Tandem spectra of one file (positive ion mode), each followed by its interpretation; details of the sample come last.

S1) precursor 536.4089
MAIN PEAKS (10-100%)	536.411 [C28H59NO6P+ (precursor)]; 533.398; 533.280; 367.321 [C23H43O3+]; 184.074 [C5H15NO4P+]; 125.001 [C2H6O4P+]; 105.112; 104.107 [C5H14NO+]; 86.097 [C5H12N+]
OTHER PEAKS (0-10%)	534.403
Result: Tentatively the lipid LPC O-20:1 (C28H58NO6P, [M+H]+). Retention 464 s.

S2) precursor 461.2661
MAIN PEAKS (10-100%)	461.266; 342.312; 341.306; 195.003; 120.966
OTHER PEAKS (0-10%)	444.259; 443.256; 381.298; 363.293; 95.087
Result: Composition C21H43NaO7P+; not identified further. Retention 470 s.

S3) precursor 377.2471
MAIN PEAKS (10-100%)	375.375; 155.011 [C3H8O5P+]; 137.001 [C3H6O4P+]; 98.985 [H4O4P+]; 95.087 [C7H11+]
OTHER PEAKS (0-10%)	313.275; 166.986; 97.101 [C7H13+]; 83.085 [C6H11+]; 69.070 [C5H9+]
Result: Ion formula probably C19H38O5P+. Retention 476 s.

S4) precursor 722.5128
MAIN PEAKS (10-100%)	722.513 [C39H74NNaO7P+ (precursor)]; 680.472; 679.467; 667.487; 666.487; 585.527; 543.495; 542.493; 337.276 [C21H37O3+]; 164.010 [C2H8NNaO4P+]
Result: Ion formula probably C39H74NNaO7P+. Likely class: Glycerophospholipids. A better scan would help confirm this. Retention 491 s.

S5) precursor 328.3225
MAIN PEAKS (10-100%)	310.310; 285.299; 284.296 [C18H38NO+ (loss of C2H4O)]; 266.287; 109.102 [C8H13+]
OTHER PEAKS (0-10%)	267.288; 266.244; 105.070 [C8H9+]; 81.070 [C6H9+]
Result: [M+H]+ of C20H41NO2; a weak lead is NAE 18:0, CCCCCCCCCCCCCCCCCC(=O)NCCO or something close to it. A better scan would help confirm this. Retention 496 s.
Structure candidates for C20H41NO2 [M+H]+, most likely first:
  27% NAE 18:0, CCCCCCCCCCCCCCCCCC(=O)NCCO
  73% not listed

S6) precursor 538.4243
MAIN PEAKS (10-100%)	538.425 [C28H61NO6P+ (precursor)]; 397.369 [C25H49O3+]; 184.074 [C5H15NO4P+]; 125.000 [C2H6O4P+]; 104.108 [C5H14NO+]; 86.097 [C5H12N+]
OTHER PEAKS (0-10%)	398.374; 366.375 [C24H48NO+]; 166.064 [C5H13NO3P+]; 105.112
Result: Tentatively the lipid LPC O-20:0 (C28H60NO6P, [M+H]+). Retention 507 s.

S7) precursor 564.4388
MAIN PEAKS (10-100%)	564.441 [C30H63NO6P+ (precursor)]; 184.074 [C5H15NO4P+]; 125.000 [C2H6O4P+]; 104.108 [C5H14NO+]
OTHER PEAKS (0-10%)	423.387; 229.180; 185.077; 166.063; 105.112; 86.096 [C5H12N+]
Result: Tentatively the lipid LPC O-22:1 (C30H62NO6P, [M+H]+). Retention 513 s.

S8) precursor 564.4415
MAIN PEAKS (10-100%)	564.441 [C30H63NO6P+ (precursor)]; 433.247; 184.074 [C5H15NO4P+]; 125.001 [C2H6O4P+]; 104.108 [C5H14NO+]
OTHER PEAKS (0-10%)	415.238; 341.305 [C21H41O3+]; 241.023; 105.111; 86.097 [C5H12N+]
Result: Tentatively the lipid LPC O-22:1 (C30H62NO6P, [M+H]+). Retention 516 s.

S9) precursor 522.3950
MAIN PEAKS (10-100%)	522.394 [C27H57NO6P+ (precursor)]; 368.391 [C24H50NO+]; 351.382; 350.380 [C24H48N+]
OTHER PEAKS (0-10%)	505.392; 504.385 [C27H55NO5P+ (loss of H2O)]; 448.355 [C24H51NO4P+ (loss of C3H6O2)]; 369.393; 155.011 [C3H8O5P+]; 98.984
Result: Tentatively the lipid LPE O-22:1 (C27H56NO6P, [M+H]+). Retention 522 s.

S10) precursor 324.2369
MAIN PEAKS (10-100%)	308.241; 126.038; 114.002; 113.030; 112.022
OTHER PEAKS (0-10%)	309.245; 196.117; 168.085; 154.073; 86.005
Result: Formula candidates: C19H34NOS+ (score 0.24, explains 67%). Retention 525 s.

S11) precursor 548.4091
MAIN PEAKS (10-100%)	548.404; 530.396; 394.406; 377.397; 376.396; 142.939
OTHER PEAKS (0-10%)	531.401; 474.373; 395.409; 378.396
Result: Ion formula probably C29H59NO6P+. Retention 527 s.

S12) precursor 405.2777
MAIN PEAKS (10-100%)	155.011 [C3H8O5P+]; 137.000 [C3H6O4P+]; 98.984 [H4O4P+]
OTHER PEAKS (0-10%)	167.014; 135.116 [C10H15+]; 109.099; 100.989; 97.102 [C7H13+]; 83.086; 69.071
Result: Ion formula probably C21H42O5P+. Retention 529 s.
Structure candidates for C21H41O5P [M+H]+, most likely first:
  18% 1-o-(9z-octadecenyl)-glycero-2,3-cyclic-phosphate, CCCCCCCCC=CCCCCCCCCOCC1COP(=O)(O)O1
  82% not listed

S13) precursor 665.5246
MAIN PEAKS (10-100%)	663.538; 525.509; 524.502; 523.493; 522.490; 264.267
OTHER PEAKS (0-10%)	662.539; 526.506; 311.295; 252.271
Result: Composition C35H74N2O7P+; not identified further. A better scan would help confirm this. Retention 530 s.

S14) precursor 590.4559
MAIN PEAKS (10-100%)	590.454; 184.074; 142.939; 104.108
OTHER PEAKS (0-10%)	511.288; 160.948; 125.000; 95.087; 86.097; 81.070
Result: Composition C32H65NO6P+; not identified further. Retention 535 s.

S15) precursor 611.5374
MAIN PEAKS (10-100%)	611.536 [C36H71N2O5+ (precursor)]; 520.510 [C34H66NO2+ (loss of C2H5NO3)]; 369.312 [C21H41N2O3+]; 351.302 [C21H39N2O2+]; 282.281 [C18H36NO+]; 265.272; 264.269 [C18H34N+]; 168.066 [C8H10NO3+]; 138.055 [C7H8NO2+]; 115.087 [C5H11N2O+]
Result: Ion formula probably C36H71N2O5+. Retention 542 s.
Structure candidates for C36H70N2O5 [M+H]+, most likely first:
  8% CCCCCCCCCCCCCC(CC(=O)NC(CCCN)C(=O)O)OC(=O)CCCCCCCCCCCC(C)C (in silico)
  6% CC(C)CCCCCCCCCCCC(=O)OC(CCCCCCCCCCC(C)C)CC(=O)NC(CCCN)C(=O)O (in silico)
  86% not listed

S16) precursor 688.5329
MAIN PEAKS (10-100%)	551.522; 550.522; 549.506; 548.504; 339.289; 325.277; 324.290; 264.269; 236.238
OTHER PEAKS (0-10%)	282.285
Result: Formula candidates: C45H70NO4+ (score 0.14, explains 80%). Retention 548 s.

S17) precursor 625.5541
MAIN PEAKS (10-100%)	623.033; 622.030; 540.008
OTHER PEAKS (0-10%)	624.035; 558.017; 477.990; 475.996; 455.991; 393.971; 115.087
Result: Composition C37H73N2O5+; not identified further. Much of the strong signal is not assigned to this ion. Retention 549 s.

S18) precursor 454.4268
MAIN PEAKS (10-100%)	436.414; 408.423 [C27H54NO+ (loss of CH2O2)]; 271.319; 270.315; 268.301 [C18H38N+]; 184.134 [C10H18NO2+]; 166.124 [C10H16NO+]; 138.129 [C9H16N+]
OTHER PEAKS (0-10%)	185.135; 167.128
Result: Composition C28H56NO3+; not identified further. Likely class: Fatty Acyls. Retention 553 s.

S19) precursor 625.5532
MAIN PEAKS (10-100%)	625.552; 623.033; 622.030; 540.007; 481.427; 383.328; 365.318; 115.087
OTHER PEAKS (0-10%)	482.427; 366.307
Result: Composition C37H73N2O5+; not identified further. Much of the strong signal is not assigned to this ion. Retention 553 s.

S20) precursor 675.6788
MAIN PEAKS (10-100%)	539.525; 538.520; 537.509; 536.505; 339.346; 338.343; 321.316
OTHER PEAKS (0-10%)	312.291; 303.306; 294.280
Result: Ion formula probably C44H87N2O2+. A better scan would help confirm this. Much of the strong signal is not assigned to this ion. Retention 556 s.

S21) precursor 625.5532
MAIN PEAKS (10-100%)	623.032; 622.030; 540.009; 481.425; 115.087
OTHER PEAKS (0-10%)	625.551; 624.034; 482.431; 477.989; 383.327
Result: Composition C37H73N2O5+; not identified further. Much of the strong signal is not assigned to this ion. Retention 556 s.

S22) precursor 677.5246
MAIN PEAKS (10-100%)	539.524; 538.520 [C34H68NO3+]; 537.508; 536.505 [C34H66NO3+]
OTHER PEAKS (0-10%)	520.509 [C34H66NO2+]; 326.307 [C20H40NO2+]; 312.291 [C19H38NO2+]; 294.281 [C19H36NO+]; 270.280; 267.233
Result: Tentatively the lipid PE-Cer 34:1;O3 (C36H73N2O7P, [M+H]+). Retention 557 s.

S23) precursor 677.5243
MAIN PEAKS (10-100%)	539.523; 538.521 [C34H68NO3+]; 537.509; 536.506 [C34H66NO3+]
OTHER PEAKS (0-10%)	520.509; 326.306; 312.291 [C19H38NO2+]; 294.281; 270.279; 252.271
Result: Tentatively the lipid PE-Cer 34:1;O3 (C36H73N2O7P, [M+H]+). Retention 559 s.

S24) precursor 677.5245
MAIN PEAKS (10-100%)	539.523; 538.520 [C34H68NO3+]; 537.509; 536.505 [C34H66NO3+]
OTHER PEAKS (0-10%)	520.511; 326.307 [C20H40NO2+]; 312.292; 308.296 [C20H38NO+]; 284.296; 253.217
Result: Tentatively the lipid PE-Cer 34:1;O3 (C36H73N2O7P, [M+H]+). Retention 572 s.

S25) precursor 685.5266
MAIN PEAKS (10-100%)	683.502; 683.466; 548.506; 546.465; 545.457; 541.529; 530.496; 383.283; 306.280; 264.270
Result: Ion formula probably C39H73O9+. This ion alone may not settle the call. Retention 580 s.

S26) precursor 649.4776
MAIN PEAKS (10-100%)	649.478 [C35H66N2NaO7+ (precursor)]; 562.444 [C32H61NNaO5+ (loss of C3H5NO2)]
OTHER PEAKS (0-10%)	647.486; 631.469 [C35H64N2NaO6+ (loss of H2O)]; 563.449; 507.442; 435.284 [C22H40N2NaO5+]; 421.269 [C21H38N2NaO5+]; 184.074; 128.032 [C3H7NNaO3+]
Result: C35H66N2NaO7+; most likely C35H66N2O7 as [M+Na]+. No structure assigned. Likely class: Carboxylic acids and derivatives. Retention 582 s.
Structure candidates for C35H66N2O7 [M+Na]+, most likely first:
  15% NAGlySer 14:0/16:0, CCCCCCCCCCCCCC(=O)OC(CCCCCCCC)CCCCCCC(=O)NCC(=O)NC(CO)C(=O)O
  7% CC(C)CCCCCCCCCCC(=O)OC(CCCCCCCCCCC(C)C)CC(=O)NCC(=O)NC(CO)C(=O)O (in silico)
  5% CCCCCCCCCCCCCC(=O)OC(CCCCCCCCCCCCC)CC(=O)NCC(=O)NC(CO)C(=O)O (in silico)
  73% not listed

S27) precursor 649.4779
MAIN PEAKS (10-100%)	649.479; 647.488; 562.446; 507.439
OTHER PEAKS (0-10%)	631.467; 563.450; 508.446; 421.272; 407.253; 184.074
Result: Precursor loses H2O to 631.467. Retention 584 s.

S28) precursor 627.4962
MAIN PEAKS (10-100%)	399.286 [C21H39N2O5+]; 381.275 [C21H37N2O4+]; 312.254 [C18H34NO3+]; 294.244 [C18H32NO2+]; 266.249 [C17H32NO+]; 237.223 [C16H29O+]; 223.206 [C15H27O+]; 163.073 [C5H11N2O4+]; 145.061 [C5H9N2O3+]; 106.050 [C3H8NO3+]
Result: C35H67N2O7+; most likely C35H66N2O7 as [M+H]+. No structure assigned. Likely class: Carboxylic acids and derivatives. Retention 586 s.
Structure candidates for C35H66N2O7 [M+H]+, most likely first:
  10% NAGlySer 14:0/16:0, CCCCCCCCCCCCCC(=O)OC(CCCCCCCC)CCCCCCC(=O)NCC(=O)NC(CO)C(=O)O
  5% CC(C)CCCCCCCCCCC(=O)OC(CCCCCCCCCCC(C)C)CC(=O)NCC(=O)NC(CO)C(=O)O (in silico)
  4% CCCCCCCCCCCCCCC(=O)OC(CCCCCCC)CCCCCCC(=O)NCC(=O)NC(CO)C(=O)O
  4% CCCCCCCCCCCCCC(=O)OC(CCCCCCCCCCCCC)CC(=O)NCC(=O)NC(CO)C(=O)O (in silico)
  77% not listed

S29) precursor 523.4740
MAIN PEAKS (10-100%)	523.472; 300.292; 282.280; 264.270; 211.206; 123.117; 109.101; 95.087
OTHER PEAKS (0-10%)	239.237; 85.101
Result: Ion formula probably C33H63O4+. This spectrum alone may not be enough to confirm it. Retention 587 s.

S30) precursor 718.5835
MAIN PEAKS (10-100%)	556.531 [C34H70NO4+]; 539.524; 538.521 [C34H68NO3+]; 284.296 [C18H38NO+]; 272.259 [C16H34NO2+]; 266.285 [C18H36N+]
OTHER PEAKS (0-10%)	557.534; 520.510 [C34H66NO2+]; 383.280 [C22H39O5+]; 184.074
Result: Probably HexCer 34:0;O3, C40H79NO9, as [M+H]+. Retention 592 s.

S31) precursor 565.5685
MAIN PEAKS (10-100%)	327.338 [C20H43N2O+]; 313.275; 311.316; 311.259; 310.312 [C20H40NO+]; 309.327 [C20H41N2+]; 299.306 [C18H39N2O+]; 283.284; 282.281 [C18H36NO+]; 281.296 [C18H37N2+]
Result: [M+H]+ of C36H72N2O2; probably N-[2-(hexadecanoylamino)ethyl]octadecanamide, CCCCCCCCCCCCCCCCCC(=O)NCCNC(=O)CCCCCCCCCCCCCCC or a near isomer. Retention 592 s.
Structure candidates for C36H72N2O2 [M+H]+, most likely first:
  72% N-[2-(hexadecanoylamino)ethyl]octadecanamide, CCCCCCCCCCCCCCCCCC(=O)NCCNC(=O)CCCCCCCCCCCCCCC
  28% not listed

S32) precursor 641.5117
MAIN PEAKS (10-100%)	399.285 [C21H39N2O5+]; 381.276 [C21H37N2O4+]; 312.254 [C18H34NO3+]; 308.260 [C19H34NO2+]; 294.243 [C18H32NO2+]; 280.265 [C18H34NO+]; 266.249 [C17H32NO+]; 237.222 [C16H29O+]; 145.061 [C5H9N2O3+]; 106.050 [C3H8NO3+]
Result: C36H69N2O7+; most likely C36H68N2O7 as [M+H]+. No structure assigned. Likely class: Carboxylic acids and derivatives. Retention 595 s.
Structure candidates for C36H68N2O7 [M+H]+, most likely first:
  21% Topostin D (D640), CCCCCCCCCCCCCC(CC(=O)NCC(=O)NC(CO)C(=O)O)OC(=O)CCCCCCCCCCCC(C)C
  20% CC(C)CCCCCCCCCCCC(=O)OC(CCCCCCCCCCC(C)C)CC(=O)NCC(=O)NC(CO)C(=O)O
  13% NAGlySer 15:0/16:0, CCCCCCCCCCCCCCC(=O)OC(CCCCCCCC)CCCCCCC(=O)NCC(=O)NC(CO)C(=O)O
  46% not listed

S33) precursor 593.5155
MAIN PEAKS (10-100%)	576.505; 575.505 [C37H67O4+ (loss of H2O)]; 338.278; 337.275 [C21H37O3+]; 314.277; 313.275 [C19H37O3+]; 311.258; 263.237 [C18H31O+]; 95.086 [C7H11+]
OTHER PEAKS (0-10%)	339.289 [C21H39O3+]
Result: Ion formula probably C37H69O5+. Retention 599 s.

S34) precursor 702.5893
MAIN PEAKS (10-100%)	541.539; 540.536 [C34H70NO3+]; 523.529; 522.526 [C34H68NO2+]; 302.306 [C18H40NO2+]; 284.296 [C18H38NO+]; 266.285 [C18H36N+]; 256.265 [C16H34NO+]
OTHER PEAKS (0-10%)	524.532; 285.299
Result: Tentatively the lipid HexCer 34:0;O2 (C40H79NO8, [M+H]+). Retention 602 s.

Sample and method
Species: Homo sapiens
Mass spectrometer: maXis
Treatment: before tooth brushing
Time: time point 1
Extract: methanol
Material: saliva
Title: SEED - Saliva Metabolomics
Tags: SEED, Saliva
